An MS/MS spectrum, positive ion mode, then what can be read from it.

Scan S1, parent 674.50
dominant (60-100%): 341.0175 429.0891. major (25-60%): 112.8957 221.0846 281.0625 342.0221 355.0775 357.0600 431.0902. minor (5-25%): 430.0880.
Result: Likely siloxane background ion. A better scan would help confirm this. Retention 27.7 min.

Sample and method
Organism: Homo sapiens
Instrument: TripleTOF 5600+
This injection: clinical group: NASH without carcinoma; method: SWATH positive mode; material: serum
Project: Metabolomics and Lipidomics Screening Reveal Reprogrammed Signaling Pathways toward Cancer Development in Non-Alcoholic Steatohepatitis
